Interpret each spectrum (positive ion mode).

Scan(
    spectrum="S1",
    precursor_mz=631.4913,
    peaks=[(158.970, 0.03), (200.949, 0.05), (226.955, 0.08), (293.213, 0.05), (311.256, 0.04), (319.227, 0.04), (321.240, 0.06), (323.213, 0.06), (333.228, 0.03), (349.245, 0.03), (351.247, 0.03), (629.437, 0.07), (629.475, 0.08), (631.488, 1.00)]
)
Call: The ion is C37H68NaO6+. This scan alone may not settle the call. It comes off at 531 s.

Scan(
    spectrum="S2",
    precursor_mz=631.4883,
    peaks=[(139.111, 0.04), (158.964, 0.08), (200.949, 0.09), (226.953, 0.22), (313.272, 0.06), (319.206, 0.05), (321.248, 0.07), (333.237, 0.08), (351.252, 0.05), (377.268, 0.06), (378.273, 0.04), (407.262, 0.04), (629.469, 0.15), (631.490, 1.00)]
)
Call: The ion is C37H68NaO6+. This scan alone may not settle the call. It comes off at 529 s.

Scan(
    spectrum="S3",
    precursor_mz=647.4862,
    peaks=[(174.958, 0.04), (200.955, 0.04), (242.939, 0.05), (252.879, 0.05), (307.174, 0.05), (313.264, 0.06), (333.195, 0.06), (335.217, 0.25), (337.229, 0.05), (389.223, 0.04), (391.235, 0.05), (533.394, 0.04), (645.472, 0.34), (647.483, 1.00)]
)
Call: The ion is C37H68NaO7+. This scan alone may not settle the call. It comes off at 519 s.

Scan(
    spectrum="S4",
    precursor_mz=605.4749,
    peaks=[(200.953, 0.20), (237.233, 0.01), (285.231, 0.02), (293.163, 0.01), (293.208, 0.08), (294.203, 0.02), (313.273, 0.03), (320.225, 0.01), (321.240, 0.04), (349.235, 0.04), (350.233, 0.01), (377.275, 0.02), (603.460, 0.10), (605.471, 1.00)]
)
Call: Tentative composition C37H65O6+. This scan alone may not settle the call. It comes off at 529 s.

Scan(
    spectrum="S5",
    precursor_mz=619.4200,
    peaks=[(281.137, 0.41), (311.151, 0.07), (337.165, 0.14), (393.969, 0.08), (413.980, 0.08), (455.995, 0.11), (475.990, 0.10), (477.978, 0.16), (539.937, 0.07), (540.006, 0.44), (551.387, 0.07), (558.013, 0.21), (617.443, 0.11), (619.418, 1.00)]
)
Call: No confident formula. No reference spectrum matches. It comes off at 486 s.

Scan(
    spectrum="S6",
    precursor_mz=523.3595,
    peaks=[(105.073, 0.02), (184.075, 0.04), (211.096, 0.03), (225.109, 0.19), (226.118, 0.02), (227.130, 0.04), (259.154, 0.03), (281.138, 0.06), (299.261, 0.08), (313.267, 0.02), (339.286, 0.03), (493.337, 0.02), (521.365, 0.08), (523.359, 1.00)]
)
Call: Tentative composition C28H52NaO7+. It comes off at 481 s.
Peaks:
  211.096: C11H15O4+
  225.109: C10H18NaO4+
  259.154: C13H23O5+
  523.359: C28H52NaO7+ precursor

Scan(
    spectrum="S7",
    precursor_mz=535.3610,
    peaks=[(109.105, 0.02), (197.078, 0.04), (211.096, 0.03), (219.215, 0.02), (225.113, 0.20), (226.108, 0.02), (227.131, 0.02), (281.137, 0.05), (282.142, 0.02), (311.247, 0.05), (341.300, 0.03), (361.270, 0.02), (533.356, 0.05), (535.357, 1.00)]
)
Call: No confident formula. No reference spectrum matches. It comes off at 476 s.

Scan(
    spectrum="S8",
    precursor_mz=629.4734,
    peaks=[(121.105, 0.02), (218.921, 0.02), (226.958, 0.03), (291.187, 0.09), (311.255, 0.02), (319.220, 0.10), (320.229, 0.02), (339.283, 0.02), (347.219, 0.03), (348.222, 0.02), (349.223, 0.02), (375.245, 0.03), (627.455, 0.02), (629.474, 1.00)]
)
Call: The ion is C37H66NaO6+. This scan alone may not settle the call. It comes off at 537 s.

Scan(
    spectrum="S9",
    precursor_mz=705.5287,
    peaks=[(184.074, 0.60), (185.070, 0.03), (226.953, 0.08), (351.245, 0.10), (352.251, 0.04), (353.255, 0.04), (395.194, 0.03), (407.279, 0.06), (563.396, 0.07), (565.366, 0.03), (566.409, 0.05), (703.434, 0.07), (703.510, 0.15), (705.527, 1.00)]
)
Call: Tentative composition C39H75N2NaO5P+. This ion alone may not settle the call. Confidence 0.65. It comes off at 499 s.
Peaks:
  395.194: C19H33NaO5P+
  563.396: C30H57N2NaO4P+
  705.527: C39H75N2NaO5P+ precursor

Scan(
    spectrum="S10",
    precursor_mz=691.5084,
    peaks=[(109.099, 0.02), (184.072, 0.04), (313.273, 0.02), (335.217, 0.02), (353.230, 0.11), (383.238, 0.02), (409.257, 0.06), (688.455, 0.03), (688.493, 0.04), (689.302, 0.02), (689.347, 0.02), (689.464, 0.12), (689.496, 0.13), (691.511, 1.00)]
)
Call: Tentative composition C39H72NaO8+. This scan alone may not settle the call. It comes off at 481 s.

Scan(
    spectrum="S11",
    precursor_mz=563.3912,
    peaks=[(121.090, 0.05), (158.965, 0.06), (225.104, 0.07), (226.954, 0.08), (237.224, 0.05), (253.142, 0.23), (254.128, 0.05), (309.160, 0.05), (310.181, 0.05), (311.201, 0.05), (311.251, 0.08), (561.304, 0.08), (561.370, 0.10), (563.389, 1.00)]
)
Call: Tentative composition C31H56NaO7+. This scan alone may not settle the call. It comes off at 493 s.

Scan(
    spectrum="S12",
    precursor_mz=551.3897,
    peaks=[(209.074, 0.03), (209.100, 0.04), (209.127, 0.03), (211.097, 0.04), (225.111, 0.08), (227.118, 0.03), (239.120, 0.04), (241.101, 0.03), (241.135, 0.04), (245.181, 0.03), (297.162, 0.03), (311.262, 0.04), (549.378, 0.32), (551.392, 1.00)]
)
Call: Tentative composition C30H56NaO7+. This scan alone may not settle the call. It comes off at 485 s.

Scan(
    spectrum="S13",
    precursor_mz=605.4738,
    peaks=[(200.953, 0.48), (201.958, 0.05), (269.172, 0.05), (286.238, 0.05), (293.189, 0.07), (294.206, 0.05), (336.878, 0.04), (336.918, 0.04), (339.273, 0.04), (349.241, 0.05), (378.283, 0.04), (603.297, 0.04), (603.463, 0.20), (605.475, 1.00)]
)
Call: Tentative composition C35H66NaO6+. This scan alone may not settle the call. It comes off at 527 s.

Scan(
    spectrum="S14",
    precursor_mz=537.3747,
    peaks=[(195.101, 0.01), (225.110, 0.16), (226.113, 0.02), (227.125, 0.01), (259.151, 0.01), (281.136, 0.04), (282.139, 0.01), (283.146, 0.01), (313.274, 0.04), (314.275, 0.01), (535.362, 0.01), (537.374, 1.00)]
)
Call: Tentative composition C29H54NaO7+. It comes off at 495 s.
Peaks:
  195.101: C11H15O3+
  227.125: C10H20NaO4+
  259.151: C11H24NaO5+
  313.274: C19H37O3+
  537.374: C29H54NaO7+ precursor

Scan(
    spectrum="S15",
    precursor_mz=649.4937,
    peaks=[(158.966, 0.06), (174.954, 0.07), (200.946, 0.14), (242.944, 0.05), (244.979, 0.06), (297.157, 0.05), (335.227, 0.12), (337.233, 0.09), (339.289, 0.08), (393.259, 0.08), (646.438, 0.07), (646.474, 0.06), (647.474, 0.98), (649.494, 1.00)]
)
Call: Tentative composition C37H68NaO7+. The selected precursor is its M+2 isotope peak. It comes off at 517 s.

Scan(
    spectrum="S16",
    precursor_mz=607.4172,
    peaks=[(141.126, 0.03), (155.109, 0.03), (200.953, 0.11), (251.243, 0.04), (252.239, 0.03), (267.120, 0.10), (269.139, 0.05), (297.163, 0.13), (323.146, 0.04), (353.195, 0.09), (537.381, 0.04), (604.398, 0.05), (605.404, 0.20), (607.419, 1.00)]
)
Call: Tentative composition C35H59O8+. This scan alone may not settle the call. It comes off at 482 s.

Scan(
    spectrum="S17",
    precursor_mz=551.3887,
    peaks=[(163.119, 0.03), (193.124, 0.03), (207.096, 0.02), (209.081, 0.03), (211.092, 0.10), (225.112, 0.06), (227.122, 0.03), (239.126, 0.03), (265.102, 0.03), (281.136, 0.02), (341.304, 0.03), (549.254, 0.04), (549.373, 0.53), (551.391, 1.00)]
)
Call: Tentative composition C30H56NaO7+. This scan alone may not settle the call. It comes off at 487 s.

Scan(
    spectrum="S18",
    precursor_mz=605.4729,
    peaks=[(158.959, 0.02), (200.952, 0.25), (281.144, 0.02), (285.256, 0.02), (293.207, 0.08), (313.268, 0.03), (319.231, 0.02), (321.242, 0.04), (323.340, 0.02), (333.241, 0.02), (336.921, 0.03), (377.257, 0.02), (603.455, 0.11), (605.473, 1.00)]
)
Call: Tentative composition C35H66NaO6+. This scan alone may not settle the call. It comes off at 528 s.

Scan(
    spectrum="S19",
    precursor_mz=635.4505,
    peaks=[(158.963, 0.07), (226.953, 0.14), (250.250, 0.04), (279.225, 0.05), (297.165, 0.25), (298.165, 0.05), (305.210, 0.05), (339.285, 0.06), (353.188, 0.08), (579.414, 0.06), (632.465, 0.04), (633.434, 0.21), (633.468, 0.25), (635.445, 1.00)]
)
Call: No confident formula. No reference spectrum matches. It comes off at 508 s.

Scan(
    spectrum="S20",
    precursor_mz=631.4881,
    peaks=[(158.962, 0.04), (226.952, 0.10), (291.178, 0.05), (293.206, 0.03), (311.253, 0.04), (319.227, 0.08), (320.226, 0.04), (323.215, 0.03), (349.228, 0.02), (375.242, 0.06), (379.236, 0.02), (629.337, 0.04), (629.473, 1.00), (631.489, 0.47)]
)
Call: The ion is C37H68NaO6+. It comes off at 536 s.

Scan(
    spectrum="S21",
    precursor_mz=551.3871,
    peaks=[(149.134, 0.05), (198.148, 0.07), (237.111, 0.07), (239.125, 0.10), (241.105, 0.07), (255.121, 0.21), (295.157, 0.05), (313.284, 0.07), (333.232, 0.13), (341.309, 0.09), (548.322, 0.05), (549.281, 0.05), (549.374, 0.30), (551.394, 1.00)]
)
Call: Tentative composition C30H56NaO7+. This scan alone may not settle the call. It comes off at 479 s.

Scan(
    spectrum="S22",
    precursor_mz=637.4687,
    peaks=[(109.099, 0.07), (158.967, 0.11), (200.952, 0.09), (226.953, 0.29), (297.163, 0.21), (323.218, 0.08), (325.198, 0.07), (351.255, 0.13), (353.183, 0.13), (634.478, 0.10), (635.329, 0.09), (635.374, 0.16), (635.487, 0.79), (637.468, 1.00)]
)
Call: No confident formula. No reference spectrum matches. It comes off at 528 s.

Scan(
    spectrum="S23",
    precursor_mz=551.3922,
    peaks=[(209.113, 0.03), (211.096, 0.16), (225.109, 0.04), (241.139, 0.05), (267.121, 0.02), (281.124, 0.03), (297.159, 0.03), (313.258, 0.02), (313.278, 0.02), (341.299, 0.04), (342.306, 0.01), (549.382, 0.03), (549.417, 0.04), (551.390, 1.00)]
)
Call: Tentative composition C30H56NaO7+. This ion alone may not settle the call. Confidence 0.66. It comes off at 509 s.
Peaks:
  209.113: C10H18NaO3+
  225.109: C10H18NaO4+
  241.139: C11H22NaO4+
  551.390: C30H56NaO7+ precursor

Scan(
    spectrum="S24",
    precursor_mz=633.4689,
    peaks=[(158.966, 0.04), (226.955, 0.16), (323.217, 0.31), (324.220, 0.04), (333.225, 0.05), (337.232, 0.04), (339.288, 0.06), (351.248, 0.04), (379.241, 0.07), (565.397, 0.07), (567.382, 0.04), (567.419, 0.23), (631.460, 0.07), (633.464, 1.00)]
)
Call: No confident formula. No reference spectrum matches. It comes off at 514 s.

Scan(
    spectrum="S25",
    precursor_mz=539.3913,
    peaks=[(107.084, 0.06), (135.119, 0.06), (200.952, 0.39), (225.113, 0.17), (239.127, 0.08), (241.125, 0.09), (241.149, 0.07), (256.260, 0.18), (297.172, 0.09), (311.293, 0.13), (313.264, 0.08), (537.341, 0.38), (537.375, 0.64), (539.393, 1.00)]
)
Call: Tentative composition C31H55O7+. This ion alone may not settle the call. It comes off at 490 s.

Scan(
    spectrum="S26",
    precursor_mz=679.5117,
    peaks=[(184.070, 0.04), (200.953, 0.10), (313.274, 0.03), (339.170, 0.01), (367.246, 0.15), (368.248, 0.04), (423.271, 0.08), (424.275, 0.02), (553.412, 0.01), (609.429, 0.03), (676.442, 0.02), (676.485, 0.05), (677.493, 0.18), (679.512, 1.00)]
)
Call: Tentative composition C37H73N2NaO5P+. This ion alone may not settle the call. It comes off at 503 s.

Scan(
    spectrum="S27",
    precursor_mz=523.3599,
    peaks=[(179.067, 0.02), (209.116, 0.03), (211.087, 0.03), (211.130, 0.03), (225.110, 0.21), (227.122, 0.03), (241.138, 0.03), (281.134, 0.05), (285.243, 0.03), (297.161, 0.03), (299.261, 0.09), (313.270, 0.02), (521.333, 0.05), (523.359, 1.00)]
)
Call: Tentative composition C28H52NaO7+. It comes off at 480 s.
Peaks:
  179.067: C8H12NaO3+
  211.130: C10H20NaO3+
  285.243: C17H33O3+
  523.359: C28H52NaO7+ precursor

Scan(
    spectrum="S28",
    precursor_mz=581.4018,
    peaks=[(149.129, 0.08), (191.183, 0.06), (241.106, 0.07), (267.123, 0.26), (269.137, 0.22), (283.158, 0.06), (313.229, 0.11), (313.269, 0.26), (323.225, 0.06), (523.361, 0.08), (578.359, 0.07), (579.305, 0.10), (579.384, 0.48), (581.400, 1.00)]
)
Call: No confident formula. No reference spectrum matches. It comes off at 487 s.

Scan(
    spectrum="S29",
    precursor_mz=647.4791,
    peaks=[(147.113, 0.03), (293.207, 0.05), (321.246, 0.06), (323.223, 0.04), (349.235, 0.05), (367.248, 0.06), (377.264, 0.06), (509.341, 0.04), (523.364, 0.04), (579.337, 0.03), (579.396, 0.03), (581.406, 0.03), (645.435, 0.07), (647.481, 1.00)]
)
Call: Tentative composition C37H68NaO7+. This ion alone may not settle the call. It comes off at 476 s.

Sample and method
Source given for the study: animalia
Instrument: maXis
Preparation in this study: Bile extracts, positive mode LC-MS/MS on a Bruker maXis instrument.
Material: bile
Method: positive mode LC-MS/MS, maXis
Data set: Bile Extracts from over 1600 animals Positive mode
